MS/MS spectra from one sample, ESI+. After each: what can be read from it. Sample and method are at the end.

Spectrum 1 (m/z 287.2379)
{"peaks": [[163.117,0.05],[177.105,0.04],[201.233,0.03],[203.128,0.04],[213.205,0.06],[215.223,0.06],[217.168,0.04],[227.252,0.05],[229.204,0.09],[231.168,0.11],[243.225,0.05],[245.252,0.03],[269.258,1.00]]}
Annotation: Ion formula C20H31O+; adduct and structure open. A better scan would help confirm this. Some main peaks are unassigned, so the spectrum may be mixed. It comes off at 7.3 min.

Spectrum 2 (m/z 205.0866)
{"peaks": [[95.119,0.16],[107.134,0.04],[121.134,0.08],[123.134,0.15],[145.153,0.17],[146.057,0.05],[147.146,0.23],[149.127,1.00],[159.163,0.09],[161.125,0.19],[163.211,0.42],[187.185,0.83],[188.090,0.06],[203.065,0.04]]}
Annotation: Tentative composition C12H13O3+. A better scan would help confirm this. Some main peaks are unassigned, so the spectrum may be mixed. It comes off at 7.3 min.

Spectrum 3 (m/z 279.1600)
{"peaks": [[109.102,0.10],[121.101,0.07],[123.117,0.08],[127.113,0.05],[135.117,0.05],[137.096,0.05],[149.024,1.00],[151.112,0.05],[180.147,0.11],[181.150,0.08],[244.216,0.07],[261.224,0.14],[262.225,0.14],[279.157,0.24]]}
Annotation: C16H23O4+; most likely C16H22O4 as [M+H]+. No structure assigned. Likely class: Benzene and substituted derivatives. It comes off at 7.4 min.
Peaks: 109.102 C8H13+; 121.101 C9H13+; 123.117 C9H15+; 127.113 C8H15O+; 135.117 C10H15+; 137.096 C9H13O+; 149.024 C8H5O3+; 151.112 C10H15O+; 279.157 C16H23O4+ precursor
Candidates for C16H22O4 [M+H]+, with the chance of each: Dibutyl phthalate, CCCCOC(=O)c1ccccc1C(=O)OCCCC 0.30; Diisobutyl phthalate, CC(C)COC(=O)c1ccccc1C(=O)OCC(C)C 0.07; MEHP, CCCCC(CC)COC(=O)c1ccccc1C(=O)O 0.05; none of these 0.58

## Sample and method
Mass spectrometer: LTQ Velos ETD
Method: LC-MS/MS lipidomics, positive mode
Run type: pooled QC
Project: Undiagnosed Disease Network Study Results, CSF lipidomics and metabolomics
